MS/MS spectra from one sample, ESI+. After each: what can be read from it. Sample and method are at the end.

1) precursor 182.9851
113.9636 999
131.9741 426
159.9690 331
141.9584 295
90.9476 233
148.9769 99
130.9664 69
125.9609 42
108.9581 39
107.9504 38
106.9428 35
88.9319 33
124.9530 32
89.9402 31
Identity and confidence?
Reads as iron adduct ion (FeC5H7N2O2+). Confidence 0.91. Elutes at 0.5 min.

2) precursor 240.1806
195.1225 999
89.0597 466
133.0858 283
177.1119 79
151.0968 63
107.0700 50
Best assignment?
[M+NH4]+ of C10H22O5, probably 3,6,9,12-Tetraoxatetradecan-1-ol, CCOCCOCCOCCOCCO. Likely class: Organooxygen compounds. Confidence 0.73. Elutes at 0.6 min.
Fragment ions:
- 89.0597: C4H9O2+
- 107.0700: C4H11O3+ (piece *OCCOCCO)
- 151.0968: C6H15O4+ (piece *OCCOCCOCCO)
- 177.1119: C8H17O4+ (loss of C2H9NO)
- 195.1225: C8H19O5+ (loss of C2H7N)
Candidates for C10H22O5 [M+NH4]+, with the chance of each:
- 3,6,9,12-Tetraoxatetradecan-1-ol, CCOCCOCCOCCOCCO 73%
- something else 27%

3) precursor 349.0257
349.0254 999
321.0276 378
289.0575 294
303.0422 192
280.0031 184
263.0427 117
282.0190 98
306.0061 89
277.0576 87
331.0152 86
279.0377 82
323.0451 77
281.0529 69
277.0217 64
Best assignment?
Mass differences fit H2O to 331.0152. Elutes at 2.2 min.

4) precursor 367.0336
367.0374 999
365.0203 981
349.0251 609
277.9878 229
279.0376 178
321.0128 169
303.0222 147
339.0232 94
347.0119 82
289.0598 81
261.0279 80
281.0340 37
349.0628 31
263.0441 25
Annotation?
Candidate ion formulas, none certain: C19H9F2N2O2S+ (score 0.67, explains 76%). Top candidate: [M+H]+ of C19H8F2N2O2S. Elutes at 2.2 min.

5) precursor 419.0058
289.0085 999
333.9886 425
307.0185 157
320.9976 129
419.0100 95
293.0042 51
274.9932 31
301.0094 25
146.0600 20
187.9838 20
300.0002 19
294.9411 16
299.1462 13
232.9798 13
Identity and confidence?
Reads as iron adduct ion (FeC17H15O9+). Confidence 0.53. Elutes at 2.3 min.

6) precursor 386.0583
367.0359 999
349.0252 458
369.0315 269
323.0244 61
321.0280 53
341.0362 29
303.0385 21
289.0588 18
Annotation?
Ion formula probably C16H12F4N3O2S+. Much of the strong signal is not assigned to this ion. Elutes at 2.3 min.

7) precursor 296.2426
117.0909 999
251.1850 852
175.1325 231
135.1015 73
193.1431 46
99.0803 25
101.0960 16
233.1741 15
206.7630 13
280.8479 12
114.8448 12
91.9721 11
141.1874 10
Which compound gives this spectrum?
[M+NH4]+ of C14H30O5; best candidate, uncertain: CCOCC(C)OCC(C)OCC(C)OCC(C)O. Confidence 0.62. Elutes at 2.4 min.
Fragment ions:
- 117.0909: C6H13O2+
- 135.1015: C6H15O3+
- 193.1431: C9H21O4+
- 251.1850: C12H27O5+ (loss of C2H7N)
Candidates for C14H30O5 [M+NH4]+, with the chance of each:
- CCOCC(C)OCC(C)OCC(C)OCC(C)O 62%
- 2-[2-[2-(2-ethoxypropoxy)propoxy]propoxy]propan-1-ol, CCOC(C)COC(C)COC(C)COC(C)CO 6%
- something else 32%

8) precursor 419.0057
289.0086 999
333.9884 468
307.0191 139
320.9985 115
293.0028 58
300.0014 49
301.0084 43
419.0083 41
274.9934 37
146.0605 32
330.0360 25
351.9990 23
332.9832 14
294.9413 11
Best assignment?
Reads as iron adduct ion (FeC17H15O9+). Confidence 0.53. Elutes at 2.7 min.

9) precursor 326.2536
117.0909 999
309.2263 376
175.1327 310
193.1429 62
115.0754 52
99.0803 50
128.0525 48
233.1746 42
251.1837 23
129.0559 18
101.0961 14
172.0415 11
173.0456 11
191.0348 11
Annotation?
Tentatively PPG (5), CC(O)COC(C)COC(C)COC(C)COC(C)CO or a related isomer (C15H32O6, [M+NH4]+). Likely class: Organooxygen compounds. Confidence 0.57. Elutes at 2.8 min.
Fragment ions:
- 99.0803: C6H11O+
- 115.0754: C6H11O2+
- 117.0909: C6H13O2+
- 175.1327: C9H19O3+
- 193.1429: C9H21O4+
- 233.1746: C12H25O4+ (loss of C3H11NO2)
- 309.2263: C15H33O6+ (loss of NH3)
Candidates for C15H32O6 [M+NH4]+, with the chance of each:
- PPG (5), CC(O)COC(C)COC(C)COC(C)COC(C)CO 33%
- OCCCOCCCOCCCOCCCOCCCO 22%
- CC(O)COCC(C)OCC(C)OCC(C)OCC(C)O (in silico) 6%
- CC(O)COC(C)COCC(C)OCC(C)OCC(C)O 4%
- CC(O)COCC(C)OC(C)COCC(C)OC(C)CO 3%
- something else 32%

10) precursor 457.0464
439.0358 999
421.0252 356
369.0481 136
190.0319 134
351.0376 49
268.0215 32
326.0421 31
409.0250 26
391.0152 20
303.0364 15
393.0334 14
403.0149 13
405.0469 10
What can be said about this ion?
Candidate ion formulas, none certain: C22H14N2NaO6S+ (score 0.30, explains 97%). Mass differences fit H2O to 439.0358, 2 H2O to 421.0252. Elutes at 3.0 min.

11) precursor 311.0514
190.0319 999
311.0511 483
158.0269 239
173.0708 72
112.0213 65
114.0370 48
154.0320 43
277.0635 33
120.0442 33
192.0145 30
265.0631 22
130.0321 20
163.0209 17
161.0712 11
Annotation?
[M+H]+ of C13H14N2O3S2, probably O=C(O)C1CSC(C2CSC(c3ccccc3O)=N2)N1. Likely class: Carboxylic acids and derivatives. Confidence 0.76. Elutes at 3.4 min.
Fragment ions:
- 112.0213: C5H6NS+
- 114.0370: C5H8NS+
- 154.0320: C7H8NOS+
- 158.0269: C6H8NO2S+
- 173.0708: C10H9N2O+
- 190.0319: C10H8NOS+
- 311.0511: precursor
Candidates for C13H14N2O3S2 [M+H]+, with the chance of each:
- O=C(O)C1CSC(C2CSC(c3ccccc3O)=N2)N1 76%
- something else 24%

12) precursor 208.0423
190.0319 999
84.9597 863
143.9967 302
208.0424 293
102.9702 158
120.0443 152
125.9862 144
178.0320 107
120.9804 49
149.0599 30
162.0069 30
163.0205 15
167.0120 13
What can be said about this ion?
The ion is C10H10NO2S+. Possibly formed in the source. Elutes at 3.5 min.

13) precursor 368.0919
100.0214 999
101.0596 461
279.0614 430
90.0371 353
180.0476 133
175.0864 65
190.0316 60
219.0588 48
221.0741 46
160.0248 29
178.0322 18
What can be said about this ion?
By mass alone: 101.0596 C5H9O2+. Elutes at 3.6 min.

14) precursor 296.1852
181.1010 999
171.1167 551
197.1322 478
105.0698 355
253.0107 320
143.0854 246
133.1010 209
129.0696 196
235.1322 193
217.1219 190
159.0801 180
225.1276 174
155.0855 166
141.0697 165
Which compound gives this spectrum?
Likely formula C16H22O4 ([M+NH4]+, ion C16H26NO4+). Confidence 0.80. Elutes at 3.6 min.
Fragment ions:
- 105.0698: C8H9+
- 129.0696: C10H9+
- 133.1010: C10H13+
- 141.0697: C11H9+
- 143.0854: C11H11+
- 155.0855: C12H11+
- 159.0801: C11H11O+
- 171.1167: C13H15+
- 181.1010: C14H13+
- 197.1322: C15H17+ (loss of CH9NO4)
- 217.1219: C14H17O2+ (loss of C2H9NO2)
- 225.1276: C16H17O+ (loss of H9NO3)
- 235.1322: C14H19O3+ (loss of C2H7NO)

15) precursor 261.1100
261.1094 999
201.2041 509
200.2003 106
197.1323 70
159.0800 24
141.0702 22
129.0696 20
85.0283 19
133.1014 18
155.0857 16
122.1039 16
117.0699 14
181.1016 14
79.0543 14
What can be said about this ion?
The ion is C13H18NaO4+. Another ion of the same compound would help confirm this. Elutes at 3.6 min.

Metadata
Organism or sample type: Pseudomonas
Acquired on: Q Exactive
Preparation in this study: Crude Pseudomonas extract fractionated by SPE (20-100%) and numbered chromatographic fractions; LC-MS/MS on a Q Exactive.
Fraction: 9
Study: Fractions Pseudomonas
Keywords: Bioactivity guided fractionation
Repository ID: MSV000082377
